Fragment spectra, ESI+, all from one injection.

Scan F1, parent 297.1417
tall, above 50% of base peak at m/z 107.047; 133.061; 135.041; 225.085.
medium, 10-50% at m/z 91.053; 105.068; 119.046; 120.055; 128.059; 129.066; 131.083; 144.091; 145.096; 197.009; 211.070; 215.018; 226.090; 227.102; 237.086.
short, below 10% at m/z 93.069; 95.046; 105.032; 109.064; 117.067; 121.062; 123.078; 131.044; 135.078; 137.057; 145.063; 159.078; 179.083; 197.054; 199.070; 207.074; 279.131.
Candidate ion formulas, none certain: C14H21N2O5+ 0.11. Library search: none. RT 248 s.

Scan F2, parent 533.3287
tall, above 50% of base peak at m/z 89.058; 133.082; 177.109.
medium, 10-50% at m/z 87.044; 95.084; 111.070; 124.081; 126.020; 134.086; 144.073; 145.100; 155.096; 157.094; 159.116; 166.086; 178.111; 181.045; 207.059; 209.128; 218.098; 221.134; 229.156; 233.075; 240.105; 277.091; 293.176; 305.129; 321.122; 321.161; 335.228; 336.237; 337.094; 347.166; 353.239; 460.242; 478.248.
Small ions: 89.058 C4H9O2+, 87.044 C4H7O2+. Possible markers: 89.058 (polyethylene glycol unit). Formula: undetermined. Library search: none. RT 238 s.

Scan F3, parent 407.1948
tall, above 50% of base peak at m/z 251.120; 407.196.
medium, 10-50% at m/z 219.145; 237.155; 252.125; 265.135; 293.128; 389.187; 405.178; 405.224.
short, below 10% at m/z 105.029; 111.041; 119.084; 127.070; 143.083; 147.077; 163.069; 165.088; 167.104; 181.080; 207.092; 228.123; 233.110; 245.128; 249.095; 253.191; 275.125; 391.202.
Neutral losses: H2O to 389.187. Candidate ion formulas, none certain: C24H27N2O4+ 0.45; C16H31N4O6S+ 0.09. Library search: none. RT 251 s.

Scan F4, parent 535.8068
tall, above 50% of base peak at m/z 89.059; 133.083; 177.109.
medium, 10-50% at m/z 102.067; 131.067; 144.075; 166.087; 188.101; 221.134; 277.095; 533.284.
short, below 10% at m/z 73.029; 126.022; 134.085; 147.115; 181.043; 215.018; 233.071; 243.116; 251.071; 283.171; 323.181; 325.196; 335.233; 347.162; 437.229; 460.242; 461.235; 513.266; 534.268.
Small ions: 89.059 C4H9O2+, 73.029 C3H5O2+. Possible markers: 89.059 (polyethylene glycol unit). Formula: undetermined. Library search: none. RT 237 s.

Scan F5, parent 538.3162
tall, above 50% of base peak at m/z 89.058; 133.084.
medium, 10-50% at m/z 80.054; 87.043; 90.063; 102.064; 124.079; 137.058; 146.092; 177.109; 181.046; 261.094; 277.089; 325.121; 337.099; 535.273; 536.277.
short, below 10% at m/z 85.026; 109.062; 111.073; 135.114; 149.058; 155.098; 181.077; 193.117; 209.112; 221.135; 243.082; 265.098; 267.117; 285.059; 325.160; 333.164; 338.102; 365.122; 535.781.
Small ions: 89.058 C4H9O2+, 87.043 C4H7O2+. Possible markers: 89.058 (polyethylene glycol unit). Formula: undetermined. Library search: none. RT 240 s.

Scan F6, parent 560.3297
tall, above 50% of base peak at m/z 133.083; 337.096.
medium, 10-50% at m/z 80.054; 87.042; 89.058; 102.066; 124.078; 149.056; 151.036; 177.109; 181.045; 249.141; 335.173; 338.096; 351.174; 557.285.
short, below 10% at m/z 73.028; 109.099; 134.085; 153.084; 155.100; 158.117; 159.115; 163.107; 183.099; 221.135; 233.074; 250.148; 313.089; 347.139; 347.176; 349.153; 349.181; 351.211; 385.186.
Small ions: 124.078 C7H10NO+, 73.028 C3H5O2+. Formula: undetermined. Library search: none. RT 242 s.

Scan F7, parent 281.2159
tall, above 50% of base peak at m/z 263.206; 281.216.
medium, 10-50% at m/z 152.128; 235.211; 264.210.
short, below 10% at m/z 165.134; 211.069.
Neutral losses: H2O to 263.206, CH2O2 to 235.211. Formula: undetermined. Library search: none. RT 248 s.

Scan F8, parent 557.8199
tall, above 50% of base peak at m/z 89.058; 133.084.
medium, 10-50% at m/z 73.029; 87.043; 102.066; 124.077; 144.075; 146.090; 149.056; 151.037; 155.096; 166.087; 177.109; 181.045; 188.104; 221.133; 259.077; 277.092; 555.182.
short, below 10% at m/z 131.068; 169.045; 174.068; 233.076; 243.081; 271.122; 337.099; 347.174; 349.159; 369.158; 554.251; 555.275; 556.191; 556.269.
Small ions: 87.043 C4H7O2+, 73.029 C3H5O2+. Formula: undetermined. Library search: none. RT 241 s.

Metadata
Organism or sample type: Homo sapiens
Mass spectrometer: maXis
Preparation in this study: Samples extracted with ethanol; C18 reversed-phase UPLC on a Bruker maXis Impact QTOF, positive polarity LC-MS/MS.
Method: C18 RP-UPLC maXis Impact positive mode
Material: feces
Clinical group: healthy late preterm infant
